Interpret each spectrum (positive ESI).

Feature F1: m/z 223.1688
79.0547:23[C6H7+] 81.0704:23[C6H9+] 85.0654:28[C5H9O+] 95.0489:24[C6H7O+] 95.0860:37[C7H11+] 107.0493:25[C7H7O+] 119.0857:38[C9H11+] 121.1014:34[C9H13+] 163.1107:26 183.0547:23 187.1485:36[C14H19+] 205.0870:47 205.1218:31 205.1591:33[C14H21O+] 217.1657:24 223.1696:100[C14H23O2+ (precursor)]
Identity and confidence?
The ion is C14H23O2+. The spectrum may be mixed. Retention 0.2 min. Collision energy 25.
Ranked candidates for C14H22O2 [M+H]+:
- R-cucujolide V, CC1CCCC=CCC=CCCCC(=O)O1: 0.10
- 3-(2-heptylcyclopropyl)-2H-furan-5-one, CCCCCCCC1CC1C1=CC(=O)OC1: 0.04
- other: 0.86

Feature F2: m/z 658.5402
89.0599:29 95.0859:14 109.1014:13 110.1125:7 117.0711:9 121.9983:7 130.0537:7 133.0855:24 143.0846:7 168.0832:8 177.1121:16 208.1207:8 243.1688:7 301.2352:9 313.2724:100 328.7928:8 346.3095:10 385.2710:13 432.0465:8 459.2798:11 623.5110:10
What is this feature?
The ion is C41H72NO5+. This scan alone may not settle the call. Retention 0.2 min. Collision energy 25.

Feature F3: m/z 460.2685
119.0857:100[C9H11+] 135.0806:27[C9H11O+] 229.6138:10 313.2712:10
Annotation?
Ion formula probably C26H38NO6+. This scan alone may not settle the call. Retention 0.2 min. Collision energy 25.

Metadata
Species: Mus musculus
Instrument: Thermo Q Exactive Plus Orbitrap
Study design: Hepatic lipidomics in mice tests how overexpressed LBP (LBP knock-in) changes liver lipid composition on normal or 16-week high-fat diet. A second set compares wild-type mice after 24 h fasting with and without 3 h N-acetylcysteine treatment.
Material: liver
Genotype: wild type
Method: positive mode, reversed phase C18
Treatment: 24 h fasting, no NAC
Sample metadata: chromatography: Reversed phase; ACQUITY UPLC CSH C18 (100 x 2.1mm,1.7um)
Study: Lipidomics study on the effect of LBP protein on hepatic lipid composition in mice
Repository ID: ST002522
